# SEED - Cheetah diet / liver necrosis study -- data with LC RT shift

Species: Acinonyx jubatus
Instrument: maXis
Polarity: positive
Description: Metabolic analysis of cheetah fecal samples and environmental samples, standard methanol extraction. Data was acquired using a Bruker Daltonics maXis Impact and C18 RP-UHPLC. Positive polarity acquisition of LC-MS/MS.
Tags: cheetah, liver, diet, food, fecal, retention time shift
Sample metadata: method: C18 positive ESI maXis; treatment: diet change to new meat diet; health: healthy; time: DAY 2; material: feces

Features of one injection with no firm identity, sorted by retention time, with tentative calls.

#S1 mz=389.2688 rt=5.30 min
strong (>30%): 145.0992 157.1006 [C12H13+] 197.1321 [C15H17+ loss of C9H20O4] 199.1474 [C15H19+ loss of C9H18O4] 227.1435 [C16H19O+ loss of C8H18O3] 317.2267 [C24H29+ loss of H8O4] 335.2361 [C24H31O+ loss of 3 H2O] 353.2475 [C24H33O2+ loss of 2 H2O] 354.2488 371.2579 [C24H35O3+ loss of H2O]
medium (5-30%): 183.1167 [C14H15+] 209.1320 [C16H17+ loss of C8H20O4] 235.1478 245.1522 [C16H21O2+ loss of C8H16O2]
-> Tentatively 7-Ketodeoxycholic acid, CC(CCC(=O)O)C1CCC2C3C(=O)CC4CC(O)CCC4(C)C3CC(O)C12C (C24H38O5, [M+H-H2O]+). Class: Steroids and steroid derivatives. Estimated probability 0.68.
Chance of each structure: 7-Ketodeoxycholic acid, CC(CCC(=O)O)C1CCC2C3C(=O)CC4CC(O)CCC4(C)C3CC(O)C12C as [M+H-H2O]+ (68%) | CC(CCC(=O)O)C1CCC2C3=CCC4CC(O)CCC4(C)C3=CC(O)C21C as [M+H]+ (4%) | not listed (28%)

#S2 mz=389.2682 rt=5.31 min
strong (>30%): 157.1030 159.1153 183.1169 [C14H15+] 197.1341 209.1329 [C16H17+ loss of C8H20O4] 317.2258 [C24H29+ loss of H8O4] 335.2362 [C24H31O+ loss of 3 H2O] 353.2478 [C24H33O2+ loss of 2 H2O]
medium (5-30%): 105.0690 [C8H9+] 133.1007 [C10H13+] 143.0832 147.1182 199.1487 371.2593
-> Tentatively 7-Ketodeoxycholic acid, CC(CCC(=O)O)C1CCC2C3C(=O)CC4CC(O)CCC4(C)C3CC(O)C12C (C24H38O5, [M+H-H2O]+). This scan alone may not settle the call. Estimated probability 0.54.
Chance of each structure: 7-Ketodeoxycholic acid, CC(CCC(=O)O)C1CCC2C3C(=O)CC4CC(O)CCC4(C)C3CC(O)C12C as [M+H-H2O]+ (54%) | 3,12-Diketocholanic acid, CC(CCC(=O)O)C1CCC2C3CCC4CC(=O)CCC4(C)C3CC(=O)C12C as [M+H]+ (8%) | not listed (38%)

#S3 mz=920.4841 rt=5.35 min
strong (>30%): 168.0643 [C8H10NO3+] 204.0868 [C8H14NO5+] 373.2730 [C24H37O3+] 395.2595 [C29H33N+•] 396.2648 546.1622 [C19H32NO17+]
medium (5-30%): 164.9209 186.0773 515.1897
-> Best ion formula, uncertain: C44H74NO19+. Estimated probability 0.72.

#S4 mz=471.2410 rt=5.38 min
strong (>30%): 215.1790 [C16H23+] 309.2575 [C23H33+ loss of CH6O7S] 337.2523 355.2633
medium (5-30%): 145.1003 [C11H13+] 159.1166 [C12H15+] 199.1483 [C15H19+] 201.1634 [C15H21+] 213.1640 [C16H21+] 227.1440 245.1526 [C16H21O2+] 310.2600 338.2579 356.2664
-> C24H39O7S+; most likely C24H38O7S as [M+H]+. No structure assigned. Class: Steroids and steroid derivatives. Estimated probability 0.85.
Chance of each structure for C24H38O7S [M+H]+: CC(CCC(=O)O)C1CCC2C3CCC4CC(OS(=O)(=O)O)CCC4(C)C3CC(=O)C12C (in silico) (13%) | not listed (87%)

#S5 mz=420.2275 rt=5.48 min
strong (>30%): 295.1438 [C18H19N2O2+ loss of C7H11NO]
medium (5-30%): 130.0652 [C9H8N+] 166.0858 [C9H12NO2+] 180.1013 [C10H14NO2+] 296.1469
weak (<5%): 167.0898 280.1212
-> Best ion formula, uncertain: C25H30N3O3+. Estimated probability 0.61.

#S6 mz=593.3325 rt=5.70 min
strong (>30%): 180.1013 [C10H14NO2+] 303.1694 [C17H23N2O3+]
medium (5-30%): 124.0750 [C7H10NO+] 181.1045 301.1550 [C17H21N2O3+] 304.1736 343.1655 [C19H23N2O4+] 344.1711 [C19H24N2O4+•] 468.2487 [C26H34N3O5+ loss of C7H11NO]
weak (<5%): 511.2025 529.2130
-> Tentatively Urobilinogen, CCC1=C(C)C(Cc2[nH]c(Cc3[nH]c(CC4NC(=O)C(C)=C4CC)c(C)c3CCC(=O)O)c(CCC(=O)O)c2C)NC1=O (C33H44N4O6, [M+H]+). Estimated probability 0.64.
Chance of each structure for C33H44N4O6 [M+H]+: Urobilinogen, CCC1=C(C)C(Cc2[nH]c(Cc3[nH]c(CC4NC(=O)C(C)=C4CC)c(C)c3CCC(=O)O)c(CCC(=O)O)c2C)NC1=O (64%) | CCC1=C(C)C(Cc2[nH]c(Cc3[nH]c(CC4NC(=O)C(CC)=C4C)c(C)c3CCC(=O)O)c(CCC(=O)O)c2C)NC1=O (6%) | not listed (30%)

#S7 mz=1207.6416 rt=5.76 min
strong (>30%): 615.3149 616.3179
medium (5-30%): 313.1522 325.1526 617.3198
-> Ion formula C66H88N8NaO12+; adduct and structure open. Some main peaks are unassigned, so the spectrum may be mixed.

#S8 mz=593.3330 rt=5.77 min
strong (>30%): 180.1015 [C10H14NO2+] 303.1699 [C17H23N2O3+]
medium (5-30%): 124.0752 [C7H10NO+] 181.1046 304.1729 343.1652 [C19H23N2O4+] 344.1719 [C19H24N2O4+•] 468.2489 [C26H34N3O5+ loss of C7H11NO]
-> Tentatively Urobilinogen, CCC1=C(C)C(Cc2[nH]c(Cc3[nH]c(CC4NC(=O)C(C)=C4CC)c(C)c3CCC(=O)O)c(CCC(=O)O)c2C)NC1=O (C33H44N4O6, [M+H]+). Class: Tetrapyrroles and derivatives. Estimated probability 0.65.
Chance of each structure for C33H44N4O6 [M+H]+: Urobilinogen, CCC1=C(C)C(Cc2[nH]c(Cc3[nH]c(CC4NC(=O)C(C)=C4CC)c(C)c3CCC(=O)O)c(CCC(=O)O)c2C)NC1=O (65%) | CCC1=C(C)C(Cc2[nH]c(Cc3[nH]c(CC4NC(=O)C(CC)=C4C)c(C)c3CCC(=O)O)c(CCC(=O)O)c2C)NC1=O (6%) | not listed (29%)

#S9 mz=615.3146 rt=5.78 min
strong (>30%): 202.0835 [C10H13NNaO2+] 313.1516 [C16H22N2NaO3+] 325.1518 [C17H22N2NaO3+] 615.3141 [C33H44N4NaO6+ precursor]
medium (5-30%): 146.0575 [C7H9NNaO+] 180.1016 [C10H14NO2+] 203.0872 303.1701 314.1549 326.1557 329.1171 [C22H17O3+] 347.1277 [C22H19O4+] 365.1385 [C22H21O5+] 490.2304
-> Tentatively Urobilinogen, CCC1=C(C)C(Cc2[nH]c(Cc3[nH]c(CC4NC(=O)C(C)=C4CC)c(C)c3CCC(=O)O)c(CCC(=O)O)c2C)NC1=O (C33H44N4O6, [M+Na]+). Class: Tetrapyrroles and derivatives. Estimated probability 0.54.
Chance of each structure for C33H44N4O6 [M+Na]+: Urobilinogen, CCC1=C(C)C(Cc2[nH]c(Cc3[nH]c(CC4NC(=O)C(C)=C4CC)c(C)c3CCC(=O)O)c(CCC(=O)O)c2C)NC1=O (54%) | CCC1=C(C)C(Cc2[nH]c(Cc3[nH]c(CC4NC(=O)C(CC)=C4C)c(C)c3CCC(=O)O)c(CCC(=O)O)c2C)NC1=O (16%) | not listed (30%)

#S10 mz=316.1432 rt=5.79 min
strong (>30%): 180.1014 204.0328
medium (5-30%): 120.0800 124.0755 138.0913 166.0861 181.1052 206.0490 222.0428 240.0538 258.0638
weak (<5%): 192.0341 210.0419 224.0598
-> Probably not a sample metabolite as such: calcium adduct ion, CaC13H26NO5+. Estimated probability 0.51.

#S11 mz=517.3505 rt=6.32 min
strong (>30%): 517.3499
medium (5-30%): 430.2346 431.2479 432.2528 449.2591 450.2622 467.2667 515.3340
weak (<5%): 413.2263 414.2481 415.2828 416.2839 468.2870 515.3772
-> Best ion formula, uncertain: C29H50NaO6+.

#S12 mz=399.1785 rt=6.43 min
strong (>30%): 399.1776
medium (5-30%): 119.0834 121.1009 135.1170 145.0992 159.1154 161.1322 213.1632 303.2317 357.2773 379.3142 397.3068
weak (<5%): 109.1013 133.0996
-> Best ion formula, uncertain: C21H28NaO6+. This ion alone may not settle the call.

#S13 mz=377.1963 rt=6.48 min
strong (>30%): 135.1165 [C10H15+] 147.1169 [C11H15+] 197.0817 357.2803
medium (5-30%): 109.0999 [C8H13+] 119.0860 [C9H11+] 121.1006 [C9H13+] 133.1014 [C10H13+] 149.1315 [C11H17+] 161.1325 [C12H17+] 201.1632 [C15H21+ loss of C6H8O6] 215.1777 [C16H23+ loss of C5H6O6] 231.1017 [C14H15O3+ loss of C7H14O3] 235.0966 [C13H15O4+ loss of C8H14O2]
-> C21H29O6+; most likely C21H28O6 as [M+H]+. No structure assigned. Estimated probability 0.88.

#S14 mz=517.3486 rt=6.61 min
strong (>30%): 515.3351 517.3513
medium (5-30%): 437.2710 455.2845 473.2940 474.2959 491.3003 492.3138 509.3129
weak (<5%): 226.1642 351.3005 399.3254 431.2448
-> Best ion formula, uncertain: C29H50NaO6+. This scan alone may not settle the call.

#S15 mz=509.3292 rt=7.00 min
strong (>30%): 165.0910 [C10H13O2+] 245.0470 [C10H13O5S+]
medium (5-30%): 166.0957 205.1213 [C13H17O2+] 206.1236 246.0503 285.0785 [C13H17O5S+] 286.0816 473.2948
weak (<5%): 123.1169 [C9H15+] 136.0893 137.0944 187.1090 247.0410 [C13H11O3S+]
-> C29H49O5S+; most likely C29H48O5S as [M+H]+. No structure assigned. Estimated probability 0.88.
Chance of each structure for C29H48O5S [M+H]+: Cc1c(C)c2c(c(C)c1OS(=O)(=O)O)CCC(C)(C=CCC(C)CCCC(C)CCCC(C)C)O2 (in silico) (10%) | not listed (90%)

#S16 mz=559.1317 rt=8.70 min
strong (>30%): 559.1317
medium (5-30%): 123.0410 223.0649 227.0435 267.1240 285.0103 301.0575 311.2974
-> Reads as siloxane background ion. This scan alone may not settle the call. Estimated probability 0.93.

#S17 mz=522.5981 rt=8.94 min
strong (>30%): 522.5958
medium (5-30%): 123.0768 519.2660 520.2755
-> Best ion formula, uncertain: C36H76N+.

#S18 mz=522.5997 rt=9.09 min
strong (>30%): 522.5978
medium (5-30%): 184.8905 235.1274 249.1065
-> Best ion formula, uncertain: C36H76N+. This scan alone may not settle the call.

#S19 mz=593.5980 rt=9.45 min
strong (>30%): 310.3103 [C20H40NO+]
medium (5-30%): 124.0879 184.8858 309.3247 [C20H41N2+] 311.3153 327.3365 [C20H43N2O+] 593.5935 [C38H77N2O2+ precursor]
weak (<5%): 312.3252 [C20H42NO+] 343.1644
-> Likely CCCCCCCCCCCCCCCCCC(=O)NCCNC(=O)CCCCCCCCCCCCCCCCC or a close isomer (C38H76N2O2, [M+H]+). Class: Fatty Acyls. Estimated probability 0.74.
Chance of each structure for C38H76N2O2 [M+H]+: CCCCCCCCCCCCCCCCCC(=O)NCCNC(=O)CCCCCCCCCCCCCCCCC (74%) | not listed (26%)

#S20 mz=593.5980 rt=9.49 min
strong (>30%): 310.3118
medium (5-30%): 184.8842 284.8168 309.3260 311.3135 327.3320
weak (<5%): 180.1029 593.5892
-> Best ion formula, uncertain: C38H77N2O2+. This spectrum alone may not be enough to confirm it.

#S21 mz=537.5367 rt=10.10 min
strong (>30%): 282.2788 [C18H36NO+]
medium (5-30%): 123.0408 181.0843 281.2962 283.2843 299.3059 [C18H39N2O+] 318.7970 336.8076 363.7925 381.7991 453.7881 535.3259
weak (<5%): 237.1097 289.7904
-> [M+H]+ of C34H68N2O2; a weak lead is N-[2-(hexadecanoylamino)ethyl]hexadecanamide, CCCCCCCCCCCCCCCC(=O)NCCNC(=O)CCCCCCCCCCCCCCC or something close to it. Class: Fatty Acyls. Estimated probability 0.69.
Chance of each structure for C34H68N2O2 [M+H]+: N-[2-(hexadecanoylamino)ethyl]hexadecanamide, CCCCCCCCCCCCCCCC(=O)NCCNC(=O)CCCCCCCCCCCCCCC (69%) | not listed (31%)

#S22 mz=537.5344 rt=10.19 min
strong (>30%): 282.2790 [C18H36NO+]
medium (5-30%): 281.2906 283.2825 299.3074 300.3036 318.7973 336.7991 354.8167 363.7847 381.7976 408.7922 426.7971 453.7883 535.3229
-> [M+H]+ of C34H68N2O2; a weak lead is N-[2-(hexadecanoylamino)ethyl]hexadecanamide, CCCCCCCCCCCCCCCC(=O)NCCNC(=O)CCCCCCCCCCCCCCC or something close to it. Estimated probability 0.66.
Chance of each structure for C34H68N2O2 [M+H]+: N-[2-(hexadecanoylamino)ethyl]hexadecanamide, CCCCCCCCCCCCCCCC(=O)NCCNC(=O)CCCCCCCCCCCCCCC (66%) | not listed (34%)

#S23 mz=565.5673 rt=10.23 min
strong (>30%): 282.2787 [C18H36NO+] 310.3098 [C20H40NO+] 311.3136
medium (5-30%): 123.0404 181.0784 281.2917 283.2829 299.3036 [C18H39N2O+] 300.3125 309.3255 [C20H41N2+] 327.3364 [C20H43N2O+] 562.3984 565.5745
weak (<5%): 209.0768
-> Likely N-[2-(hexadecanoylamino)ethyl]octadecanamide, CCCCCCCCCCCCCCCCCC(=O)NCCNC(=O)CCCCCCCCCCCCCCC or a close isomer (C36H72N2O2, [M+H]+). Class: Fatty Acyls. Estimated probability 0.73.
Chance of each structure for C36H72N2O2 [M+H]+: N-[2-(hexadecanoylamino)ethyl]octadecanamide, CCCCCCCCCCCCCCCCCC(=O)NCCNC(=O)CCCCCCCCCCCCCCC (73%) | not listed (27%)

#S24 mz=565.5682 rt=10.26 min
strong (>30%): 282.2790 [C18H36NO+] 310.3103 [C20H40NO+]
medium (5-30%): 281.2950 [C18H37N2+] 283.2849 299.3082 309.3285 311.3119 327.3375 [C20H43N2O+] 328.3394 563.3748 565.5684 [C36H73N2O2+ precursor]
weak (<5%): 284.2863 312.3109
-> Likely N-[2-(hexadecanoylamino)ethyl]octadecanamide, CCCCCCCCCCCCCCCCCC(=O)NCCNC(=O)CCCCCCCCCCCCCCC or a close isomer (C36H72N2O2, [M+H]+). Class: Fatty Acyls. Estimated probability 0.73.
Chance of each structure for C36H72N2O2 [M+H]+: N-[2-(hexadecanoylamino)ethyl]octadecanamide, CCCCCCCCCCCCCCCCCC(=O)NCCNC(=O)CCCCCCCCCCCCCCC (73%) | not listed (27%)

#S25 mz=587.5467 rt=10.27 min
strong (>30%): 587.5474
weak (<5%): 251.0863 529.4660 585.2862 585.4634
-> Ion formula C36H72N2NaO2+; adduct and structure open. This ion alone may not settle the call.

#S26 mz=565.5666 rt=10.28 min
strong (>30%): 282.2799 310.3106 [C20H40NO+]
medium (5-30%): 281.2946 [C18H37N2+] 283.2837 299.3055 [C18H39N2O+] 300.3087 309.3262 [C20H41N2+] 311.3142 327.3367 [C20H43N2O+] 328.3374 565.5675 [C36H73N2O2+ precursor]
weak (<5%): 312.3140
-> Likely N-[2-(hexadecanoylamino)ethyl]octadecanamide, CCCCCCCCCCCCCCCCCC(=O)NCCNC(=O)CCCCCCCCCCCCCCC or a close isomer (C36H72N2O2, [M+H]+). Class: Fatty Acyls. Estimated probability 0.73.
Chance of each structure for C36H72N2O2 [M+H]+: N-[2-(hexadecanoylamino)ethyl]octadecanamide, CCCCCCCCCCCCCCCCCC(=O)NCCNC(=O)CCCCCCCCCCCCCCC (73%) | not listed (27%)

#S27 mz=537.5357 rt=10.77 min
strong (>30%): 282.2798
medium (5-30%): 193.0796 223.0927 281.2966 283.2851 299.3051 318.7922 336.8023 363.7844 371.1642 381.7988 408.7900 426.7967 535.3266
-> [M+H]+ of C34H68N2O2; a weak lead is N-[2-(hexadecanoylamino)ethyl]hexadecanamide, CCCCCCCCCCCCCCCC(=O)NCCNC(=O)CCCCCCCCCCCCCCC or something close to it.

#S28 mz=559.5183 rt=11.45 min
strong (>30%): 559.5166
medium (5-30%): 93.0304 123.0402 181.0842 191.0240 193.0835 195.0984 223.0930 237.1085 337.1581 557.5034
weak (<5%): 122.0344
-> Best ion formula, uncertain: C34H68N2NaO2+. This ion alone may not settle the call.

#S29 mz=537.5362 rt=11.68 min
strong (>30%): 282.2792 [C18H36NO+]
medium (5-30%): 281.2958 [C18H37N2+] 283.2812 299.3049 [C18H39N2O+] 300.3067
weak (<5%): 284.2885 537.5308 [C34H69N2O2+ precursor]
-> [M+H]+ of C34H68N2O2; a weak lead is N-[2-(hexadecanoylamino)ethyl]hexadecanamide, CCCCCCCCCCCCCCCC(=O)NCCNC(=O)CCCCCCCCCCCCCCC or something close to it. This scan alone may not settle the call. Estimated probability 0.52.
Chance of each structure for C34H68N2O2 [M+H]+: N-[2-(hexadecanoylamino)ethyl]hexadecanamide, CCCCCCCCCCCCCCCC(=O)NCCNC(=O)CCCCCCCCCCCCCCC (52%) | not listed (48%)
